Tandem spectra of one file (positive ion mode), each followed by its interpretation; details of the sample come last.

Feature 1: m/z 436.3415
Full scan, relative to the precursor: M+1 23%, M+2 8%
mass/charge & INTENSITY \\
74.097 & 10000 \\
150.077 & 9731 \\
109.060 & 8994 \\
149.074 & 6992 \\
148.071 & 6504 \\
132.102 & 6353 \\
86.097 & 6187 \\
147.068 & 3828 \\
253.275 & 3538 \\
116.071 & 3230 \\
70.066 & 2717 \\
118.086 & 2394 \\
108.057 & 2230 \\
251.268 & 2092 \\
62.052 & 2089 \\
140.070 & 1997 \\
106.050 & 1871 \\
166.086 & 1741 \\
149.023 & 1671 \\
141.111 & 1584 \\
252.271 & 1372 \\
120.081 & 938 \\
Tentative composition C26H46NO4+. Retention time: 206 s. CE 30.
Fragment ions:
  m/z 70.066 C4H8N+
  m/z 74.097 C4H12N+
  m/z 86.097 C5H12N+
  m/z 106.050 C3H8NO3+
  m/z 108.057 C7H8O+•
  m/z 116.071 C5H10NO2+
  m/z 118.086 C5H12NO2+
  m/z 120.081 C8H10N+
  m/z 132.102 C6H14NO2+
  m/z 140.070 C7H10NO2+
  m/z 147.068 C9H9NO+•
  m/z 149.023 C8H5O3+
  m/z 150.077 C5H12NO4+
  m/z 166.086 C9H12NO2+

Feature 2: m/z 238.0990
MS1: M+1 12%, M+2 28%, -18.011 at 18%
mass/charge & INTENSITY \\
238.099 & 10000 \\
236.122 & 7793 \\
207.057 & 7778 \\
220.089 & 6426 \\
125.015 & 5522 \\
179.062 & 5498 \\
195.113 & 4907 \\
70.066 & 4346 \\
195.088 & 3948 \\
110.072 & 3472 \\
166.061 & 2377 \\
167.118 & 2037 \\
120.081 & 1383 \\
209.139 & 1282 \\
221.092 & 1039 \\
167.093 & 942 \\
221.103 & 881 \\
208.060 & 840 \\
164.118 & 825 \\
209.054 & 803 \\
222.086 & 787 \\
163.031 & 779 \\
Best structure, with high confidence: Ketamine, CNC1(c2ccccc2Cl)CCCCC1=O (C13H16ClNO, [M+H]+). Retention time: 196 s. CE 30.

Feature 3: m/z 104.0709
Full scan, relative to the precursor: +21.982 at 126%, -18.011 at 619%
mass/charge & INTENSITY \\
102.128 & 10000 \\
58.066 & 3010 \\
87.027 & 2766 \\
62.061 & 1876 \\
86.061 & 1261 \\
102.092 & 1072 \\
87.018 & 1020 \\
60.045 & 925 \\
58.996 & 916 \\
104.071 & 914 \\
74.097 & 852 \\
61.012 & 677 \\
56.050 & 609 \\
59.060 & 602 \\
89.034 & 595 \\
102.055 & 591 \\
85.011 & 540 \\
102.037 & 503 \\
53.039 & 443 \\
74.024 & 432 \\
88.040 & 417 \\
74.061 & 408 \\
Tentative composition C4H10NO2+. A better scan would help confirm this. Much of the strong signal is not assigned to this ion. Retention time: 199 s. CE 30.

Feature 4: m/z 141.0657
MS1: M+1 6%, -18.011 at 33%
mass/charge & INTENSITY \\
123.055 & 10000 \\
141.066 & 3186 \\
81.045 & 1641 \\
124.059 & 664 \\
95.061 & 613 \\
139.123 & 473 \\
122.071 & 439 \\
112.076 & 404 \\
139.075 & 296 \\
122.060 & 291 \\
Tentatively imidazole propionate, O=C(O)CCc1c[nH]cn1 (C6H8N2O2, [M+H]+). Likely class: Azoles. Retention time: 207 s. CE 30.
Chance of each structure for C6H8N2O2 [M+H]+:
  imidazole propionate, O=C(O)CCc1c[nH]cn1: 52%
  2-(1,2-dihydropyrazin-2-yl)acetic acid, O=C(O)CC1C=NC=CN1: 5%
  other: 43%
Fragment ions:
  m/z 81.045 C4H5N2+ (C2H4O2 lost)
  m/z 95.061 C5H7N2+ (CH2O2 lost)
  m/z 123.055 C6H7N2O+ (H2O lost)
  m/z 141.066 C6H9N2O2+ precursor

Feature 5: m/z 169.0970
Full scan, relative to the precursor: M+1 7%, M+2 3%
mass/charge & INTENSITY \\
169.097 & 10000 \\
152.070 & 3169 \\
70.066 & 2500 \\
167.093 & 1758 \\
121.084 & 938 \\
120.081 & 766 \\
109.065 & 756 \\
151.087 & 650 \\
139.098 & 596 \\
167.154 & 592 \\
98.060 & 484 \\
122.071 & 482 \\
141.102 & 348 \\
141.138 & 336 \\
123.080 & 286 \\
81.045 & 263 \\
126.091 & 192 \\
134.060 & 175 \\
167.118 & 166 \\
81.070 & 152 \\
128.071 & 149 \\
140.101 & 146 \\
Likely formula C8H12N2O2 ([M+H]+, ion C8H13N2O2+). Retention time: 200 s. CE 30.
Chance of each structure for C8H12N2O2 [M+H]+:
  Cyclo(-Ala-Pro), CC1N=C(O)C2CCCN2C1=O: 9%
  N-prop-2-enoylpyrrolidine-2-carboxamide, C=CC(=O)NC(=O)C1CCCN1: 9%
  other: 82%
Fragment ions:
  m/z 70.066 C4H8N+ (C4H5NO2 lost)
  m/z 81.045 C4H5N2+ (C4H8O2 lost)
  m/z 81.070 C6H9+ (C2H4N2O2 lost)
  m/z 98.060 C5H8NO+ (C3H5NO lost)
  m/z 109.065 C7H9O+ (CH4N2O lost)
  m/z 126.091 C7H12NO+ (HNCO lost)
  m/z 128.071 C6H10NO2+ (C2H3N lost)
  m/z 134.060 C8H8NO+ (H2O + NH3 lost)
  m/z 141.102 C7H13N2O+ (CO lost)
  m/z 151.087 C8H11N2O+ (H2O lost)
  m/z 152.070 C8H10NO2+ (NH3 lost)
  m/z 169.097 C8H13N2O2+ precursor

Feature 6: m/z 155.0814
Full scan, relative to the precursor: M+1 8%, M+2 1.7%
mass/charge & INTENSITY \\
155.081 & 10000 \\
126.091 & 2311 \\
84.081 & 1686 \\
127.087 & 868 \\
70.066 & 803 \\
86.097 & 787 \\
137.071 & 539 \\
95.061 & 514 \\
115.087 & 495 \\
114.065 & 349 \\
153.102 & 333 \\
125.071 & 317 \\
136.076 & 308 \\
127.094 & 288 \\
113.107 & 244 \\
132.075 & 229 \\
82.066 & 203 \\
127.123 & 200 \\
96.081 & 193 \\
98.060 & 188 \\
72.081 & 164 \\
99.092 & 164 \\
Likely formula C7H10N2O2 ([M+H]+, ion C7H11N2O2+). Retention time: 203 s. CE 30.
Fragment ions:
  m/z 70.066 C4H8N+ (C3H3NO2 lost)
  m/z 72.081 C4H10N+ (C3HNO2 lost)
  m/z 82.066 C5H8N+ (C2H3NO2 lost)
  m/z 84.081 C5H10N+ (C2HNO2 lost)
  m/z 95.061 C5H7N2+ (C2H4O2 lost)
  m/z 96.081 C6H10N+ (CHNO2 lost)
  m/z 98.060 C5H8NO+ (C2H3NO lost)
  m/z 99.092 C5H11N2+ (C2O2 lost)
  m/z 125.071 C6H9N2O+ (CH2O lost)
  m/z 127.087 C6H11N2O+ (CO lost)
  m/z 137.071 C7H9N2O+ (H2O lost)
  m/z 155.081 C7H11N2O2+ precursor

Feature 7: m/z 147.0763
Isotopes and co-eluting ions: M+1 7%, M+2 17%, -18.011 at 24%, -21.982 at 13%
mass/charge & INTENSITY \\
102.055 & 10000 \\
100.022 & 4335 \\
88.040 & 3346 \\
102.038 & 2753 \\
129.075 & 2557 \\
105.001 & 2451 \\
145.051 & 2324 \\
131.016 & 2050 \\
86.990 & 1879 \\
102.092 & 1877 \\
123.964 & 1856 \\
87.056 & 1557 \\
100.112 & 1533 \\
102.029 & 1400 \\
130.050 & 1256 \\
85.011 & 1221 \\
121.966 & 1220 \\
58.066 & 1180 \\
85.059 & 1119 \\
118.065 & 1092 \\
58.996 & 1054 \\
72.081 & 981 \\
Likely formula C5H10N2O3 ([M+H]+, ion C5H11N2O3+). Retention time: 203 s. CE 30.

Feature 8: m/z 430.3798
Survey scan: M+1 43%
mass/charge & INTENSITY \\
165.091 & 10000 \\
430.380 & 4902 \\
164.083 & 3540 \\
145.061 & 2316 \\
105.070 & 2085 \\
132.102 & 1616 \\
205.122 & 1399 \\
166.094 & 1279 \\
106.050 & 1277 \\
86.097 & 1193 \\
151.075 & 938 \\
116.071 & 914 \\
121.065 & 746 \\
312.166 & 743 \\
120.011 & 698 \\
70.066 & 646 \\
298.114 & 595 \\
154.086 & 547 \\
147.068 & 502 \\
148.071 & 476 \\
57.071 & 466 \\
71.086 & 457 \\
By mass alone: 145.061 C5H9N2O3+, 116.071 C5H10NO2+, 106.050 C3H8NO3+, 105.070 C8H9+, 86.097 C5H12N+, 70.066 C4H8N+. Retention time: 199 s. CE 30.

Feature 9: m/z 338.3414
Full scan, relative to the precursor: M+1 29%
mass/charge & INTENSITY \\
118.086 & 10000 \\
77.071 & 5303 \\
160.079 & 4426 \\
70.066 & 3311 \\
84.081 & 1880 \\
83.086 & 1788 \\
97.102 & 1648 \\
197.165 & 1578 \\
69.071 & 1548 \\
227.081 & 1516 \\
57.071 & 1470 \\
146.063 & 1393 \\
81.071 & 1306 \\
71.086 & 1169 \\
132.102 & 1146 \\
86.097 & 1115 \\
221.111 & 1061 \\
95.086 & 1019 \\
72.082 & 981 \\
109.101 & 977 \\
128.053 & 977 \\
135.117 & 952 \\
Tentative composition C22H44NO+. The call may need more than this one scan. Much of the strong signal is not assigned to this ion. Retention time: 198 s. CE 30.

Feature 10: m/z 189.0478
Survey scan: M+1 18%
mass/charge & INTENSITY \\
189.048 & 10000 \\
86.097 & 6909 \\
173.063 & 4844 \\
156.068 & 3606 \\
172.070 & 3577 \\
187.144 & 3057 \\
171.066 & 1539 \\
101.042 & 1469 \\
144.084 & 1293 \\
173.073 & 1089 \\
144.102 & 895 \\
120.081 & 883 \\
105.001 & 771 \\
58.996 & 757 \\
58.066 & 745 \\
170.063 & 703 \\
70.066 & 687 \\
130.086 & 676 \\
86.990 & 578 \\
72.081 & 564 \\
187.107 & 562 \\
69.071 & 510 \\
No confident match or formula. Retention time: 205 s. CE 30.

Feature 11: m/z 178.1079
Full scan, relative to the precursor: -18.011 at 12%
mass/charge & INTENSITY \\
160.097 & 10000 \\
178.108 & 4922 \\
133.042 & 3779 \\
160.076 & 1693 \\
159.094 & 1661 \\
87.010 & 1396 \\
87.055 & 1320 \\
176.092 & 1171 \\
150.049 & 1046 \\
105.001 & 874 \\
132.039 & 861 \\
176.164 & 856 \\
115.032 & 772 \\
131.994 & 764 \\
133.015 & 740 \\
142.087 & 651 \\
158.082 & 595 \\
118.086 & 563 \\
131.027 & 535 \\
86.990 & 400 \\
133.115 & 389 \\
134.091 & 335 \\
Losses from the precursor: H2O to 160.097. By mass alone: 160.097 C7H14NO3+, 118.086 C5H12NO2+. Retention time: 199 s. CE 30.

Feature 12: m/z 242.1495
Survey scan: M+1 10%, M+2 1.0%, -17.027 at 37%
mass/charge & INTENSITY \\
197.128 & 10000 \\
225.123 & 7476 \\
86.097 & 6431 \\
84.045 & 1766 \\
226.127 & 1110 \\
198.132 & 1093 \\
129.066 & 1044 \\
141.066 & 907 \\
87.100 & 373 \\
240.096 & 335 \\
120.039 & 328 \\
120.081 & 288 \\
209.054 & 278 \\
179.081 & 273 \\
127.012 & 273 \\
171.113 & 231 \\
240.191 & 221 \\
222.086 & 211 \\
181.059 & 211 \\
Tentatively CC(C)CC1NC(=O)C(CCC(N)=O)NC1=O or a related isomer (C11H19N3O3, [M+H]+). Likely class: Carboxylic acids and derivatives. Retention time: 197 s. CE 30.
Chance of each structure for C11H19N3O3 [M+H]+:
  CC(C)CC1NC(=O)C(CCC(N)=O)NC1=O: 62%
  3-(5-butan-2-yl-3,6-dioxopiperazin-2-yl)propanamide, CCC(C)C1NC(=O)C(CCC(N)=O)NC1=O (in silico): 3%
  other: 35%
Fragment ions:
  m/z 84.045 C4H6NO+ (C7H14N2O2 lost)
  m/z 86.097 C5H12N+ (C6H8N2O3 lost)
  m/z 129.066 C5H9N2O2+ (C6H11NO lost)
  m/z 141.066 C6H9N2O2+ (C5H11NO lost)
  m/z 197.128 C10H17N2O2+ (CH3NO lost)
  m/z 225.123 C11H17N2O3+ (NH3 lost)

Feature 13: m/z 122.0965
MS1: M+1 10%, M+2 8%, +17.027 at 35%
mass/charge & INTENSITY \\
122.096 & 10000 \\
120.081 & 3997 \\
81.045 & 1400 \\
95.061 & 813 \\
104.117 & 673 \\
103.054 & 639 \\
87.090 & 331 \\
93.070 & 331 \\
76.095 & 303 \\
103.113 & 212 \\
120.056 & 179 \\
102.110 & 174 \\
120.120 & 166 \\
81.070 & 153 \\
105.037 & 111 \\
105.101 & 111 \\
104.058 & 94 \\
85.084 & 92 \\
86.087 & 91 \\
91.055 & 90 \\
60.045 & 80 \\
Composition C8H12N+; not identified further. Retention time: 206 s. CE 30.

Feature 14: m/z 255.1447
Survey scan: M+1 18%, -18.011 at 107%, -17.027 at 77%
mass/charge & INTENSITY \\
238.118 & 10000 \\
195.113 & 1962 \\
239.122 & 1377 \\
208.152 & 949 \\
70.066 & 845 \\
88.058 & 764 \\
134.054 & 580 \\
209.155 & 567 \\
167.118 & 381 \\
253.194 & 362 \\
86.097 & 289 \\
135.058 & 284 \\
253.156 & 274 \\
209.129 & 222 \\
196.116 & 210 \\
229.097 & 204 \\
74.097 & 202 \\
Likely formula C11H18N4O3 ([M+H]+, ion C11H19N4O3+). A better scan would help confirm this. Retention time: 204 s. CE 30.
Chance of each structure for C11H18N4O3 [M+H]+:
  NC(=O)NCCCC1NC(=O)C2CCCN2C1=O (in silico): 18%
  other: 82%
Fragment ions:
  m/z 70.066 C4H8N+ (C7H11N3O3 lost)
  m/z 195.113 C10H15N2O2+ (CH4N2O lost)
  m/z 238.118 C11H16N3O3+ (NH3 lost)

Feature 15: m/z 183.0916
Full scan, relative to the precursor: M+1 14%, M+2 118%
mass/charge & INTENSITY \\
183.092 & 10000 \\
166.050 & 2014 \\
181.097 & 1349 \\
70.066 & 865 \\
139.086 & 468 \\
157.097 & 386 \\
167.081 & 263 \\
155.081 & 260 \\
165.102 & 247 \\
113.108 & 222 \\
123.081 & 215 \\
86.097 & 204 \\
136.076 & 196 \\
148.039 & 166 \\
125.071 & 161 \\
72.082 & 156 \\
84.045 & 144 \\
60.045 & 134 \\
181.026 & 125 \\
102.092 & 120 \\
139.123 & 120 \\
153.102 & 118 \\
By mass alone: 102.092 C5H12NO+, 86.097 C5H12N+, 72.082 C4H10N+, 60.045 C2H6NO+. Retention time: 198 s. CE 30.

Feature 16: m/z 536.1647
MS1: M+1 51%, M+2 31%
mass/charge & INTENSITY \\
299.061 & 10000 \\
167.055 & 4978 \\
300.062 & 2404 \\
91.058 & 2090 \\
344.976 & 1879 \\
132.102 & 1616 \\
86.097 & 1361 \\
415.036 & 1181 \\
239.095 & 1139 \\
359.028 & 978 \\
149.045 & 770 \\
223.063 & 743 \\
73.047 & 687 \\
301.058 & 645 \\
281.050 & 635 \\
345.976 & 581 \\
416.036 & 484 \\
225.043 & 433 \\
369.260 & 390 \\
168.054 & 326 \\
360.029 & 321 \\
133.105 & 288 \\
Reads as siloxane background ion. Retention time: 197 s. CE 30.

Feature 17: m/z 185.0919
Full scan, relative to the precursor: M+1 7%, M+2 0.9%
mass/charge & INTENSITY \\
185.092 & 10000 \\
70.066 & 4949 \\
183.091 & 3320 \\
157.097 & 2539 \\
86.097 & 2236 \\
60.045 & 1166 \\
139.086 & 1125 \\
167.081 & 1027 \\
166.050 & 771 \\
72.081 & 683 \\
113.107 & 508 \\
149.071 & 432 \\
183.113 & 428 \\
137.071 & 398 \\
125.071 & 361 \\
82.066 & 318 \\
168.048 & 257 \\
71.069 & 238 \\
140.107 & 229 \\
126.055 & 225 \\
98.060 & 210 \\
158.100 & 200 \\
Likely formula C8H12N2O3 ([M+H]+, ion C8H13N2O3+). Retention time: 206 s. CE 30.
Chance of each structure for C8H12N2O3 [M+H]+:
  O=C1NC(CO)C(=O)N2CCCC12: 32%
  O=C1C(CO)NC(=O)N2CCCC12: 7%
  other: 61%
Fragment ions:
  m/z 60.045 C2H6NO+ (C6H7NO2 lost)
  m/z 70.066 C4H8N+ (C4H5NO3 lost)
  m/z 72.081 C4H10N+ (C4H3NO3 lost)
  m/z 82.066 C5H8N+ (C3H5NO3 lost)
  m/z 86.097 C5H12N+ (C3HNO3 lost)
  m/z 98.060 C5H8NO+ (C3H5NO2 lost)
  m/z 113.107 C6H13N2+ (C2O3 lost)
  m/z 125.071 C6H9N2O+ (C2H4O2 lost)
  m/z 126.055 C6H8NO2+ (C2H5NO lost)
  m/z 137.071 C7H9N2O+ (CH4O2 lost)
  m/z 139.086 C7H11N2O+ (CH2O2 lost)
  m/z 149.071 C8H9N2O+ (2 H2O lost)
  m/z 157.097 C7H13N2O2+ (CO lost)
  m/z 167.081 C8H11N2O2+ (H2O lost)
  m/z 185.092 C8H13N2O3+ precursor

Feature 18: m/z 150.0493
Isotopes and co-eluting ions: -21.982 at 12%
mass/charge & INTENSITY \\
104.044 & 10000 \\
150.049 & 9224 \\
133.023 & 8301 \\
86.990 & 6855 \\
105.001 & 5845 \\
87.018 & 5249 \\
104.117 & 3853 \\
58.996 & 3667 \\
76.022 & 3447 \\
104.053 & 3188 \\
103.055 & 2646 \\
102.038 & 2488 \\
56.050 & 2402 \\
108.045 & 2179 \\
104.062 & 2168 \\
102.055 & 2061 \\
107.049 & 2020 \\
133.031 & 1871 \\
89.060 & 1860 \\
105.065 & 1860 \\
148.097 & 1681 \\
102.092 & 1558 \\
Losses from the precursor: NH3 to 133.023, CH2O2 to 104.044. By mass alone: 103.055 C8H7+. Retention time: 199 s. CE 30.

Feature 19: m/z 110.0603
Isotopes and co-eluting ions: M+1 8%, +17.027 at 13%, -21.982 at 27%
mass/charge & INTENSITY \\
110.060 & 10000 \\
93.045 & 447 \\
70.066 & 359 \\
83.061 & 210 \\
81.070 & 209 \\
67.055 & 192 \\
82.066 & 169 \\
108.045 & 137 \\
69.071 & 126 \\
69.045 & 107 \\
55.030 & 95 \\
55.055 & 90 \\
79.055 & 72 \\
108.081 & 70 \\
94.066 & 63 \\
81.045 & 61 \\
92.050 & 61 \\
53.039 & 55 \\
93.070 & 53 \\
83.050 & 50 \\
Likely formula C6H7NO ([M+H]+, ion C6H8NO+). Retention time: 203 s. CE 30.

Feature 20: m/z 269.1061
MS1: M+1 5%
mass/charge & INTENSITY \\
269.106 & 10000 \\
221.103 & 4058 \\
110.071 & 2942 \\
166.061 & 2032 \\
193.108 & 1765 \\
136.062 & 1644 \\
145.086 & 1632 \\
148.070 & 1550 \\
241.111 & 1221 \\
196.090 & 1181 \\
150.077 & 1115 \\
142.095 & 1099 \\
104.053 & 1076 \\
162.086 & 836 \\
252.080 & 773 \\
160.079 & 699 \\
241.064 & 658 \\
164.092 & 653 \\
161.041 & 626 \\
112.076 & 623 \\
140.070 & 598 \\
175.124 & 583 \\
Tentative composition C11H17N4O2S+. Retention time: 204 s. CE 30.
Chance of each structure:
  methionylhistidine, CSCCC(N)C(=O)NC(Cc1cnc[nH]1)C(=O)O as [M+H-H2O]+: 11%
  CSCCC1NC(=O)C(Cc2cnc[nH]2)NC1=O as [M+H]+ (in silico): 6%
  Histidylmethionine, CSCCC(NC(=O)C(N)Cc1c[nH]cn1)C(=O)O as [M+H-H2O]+: 3%
  other: 80%
Fragment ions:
  m/z 104.053 C4H10NS+ (C7H7N3O2 lost)
  m/z 110.071 C5H8N3+ (C6H9NO2S lost)
  m/z 140.070 C7H10NO2+ (C4H7N3S lost)
  m/z 160.079 C7H14NOS+ (C4H3N3O lost)
  m/z 166.061 C7H8N3O2+ (C4H9NS lost)
  m/z 193.108 C9H13N4O+ (C2H4OS lost)
  m/z 196.090 C9H14N3S+ (C2H3NO2 lost)
  m/z 221.103 C10H13N4O2+ (CH4S lost)
  m/z 241.111 C10H17N4OS+ (CO lost)
  m/z 252.080 C11H14N3O2S+ (NH3 lost)
  m/z 269.106 C11H17N4O2S+ precursor

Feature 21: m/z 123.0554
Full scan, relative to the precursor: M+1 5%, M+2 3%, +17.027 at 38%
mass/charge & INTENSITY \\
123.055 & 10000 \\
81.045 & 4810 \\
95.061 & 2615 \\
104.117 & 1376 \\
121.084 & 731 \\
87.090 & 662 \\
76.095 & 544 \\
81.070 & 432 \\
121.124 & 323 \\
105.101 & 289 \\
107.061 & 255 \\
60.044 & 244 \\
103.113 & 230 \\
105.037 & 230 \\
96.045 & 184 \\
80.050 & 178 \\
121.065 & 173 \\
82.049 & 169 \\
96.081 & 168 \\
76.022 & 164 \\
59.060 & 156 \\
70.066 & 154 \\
Likely formula C6H6N2O ([M+H]+, ion C6H7N2O+). Retention time: 201 s. CE 30.
Chance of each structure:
  2-Acetylpyrazine, CC(=O)c1cnccn1 as [M+H]+: 30%
  imidazole propionate, O=C(O)CCc1c[nH]cn1 as [M+H-H2O]+: 7%
  other: 63%
Fragment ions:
  m/z 81.045 C4H5N2+ (C2H2O lost)
  m/z 95.061 C5H7N2+ (CO lost)
  m/z 123.055 C6H7N2O+ precursor

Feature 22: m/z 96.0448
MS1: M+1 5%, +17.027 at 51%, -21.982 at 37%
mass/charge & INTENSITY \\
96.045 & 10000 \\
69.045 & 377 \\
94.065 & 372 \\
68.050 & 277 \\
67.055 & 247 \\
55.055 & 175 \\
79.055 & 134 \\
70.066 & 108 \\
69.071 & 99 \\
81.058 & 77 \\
Tentative composition C5H6NO+. Possibly formed in the source. Retention time: 205 s. CE 30.

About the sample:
Organism or sample type: Mus musculus gut microbiota
Instrument: Thermo Q Exactive Orbitrap
Sample: dose: 4 g/L; material: culture medium of fecal microbiota; method: HILIC positive mode; time: 24 h; treatment: 13C-inulin; chromatography: HILIC; SeQuant ZIC-HILIC (150 x 2.1mm, 5um)
Title: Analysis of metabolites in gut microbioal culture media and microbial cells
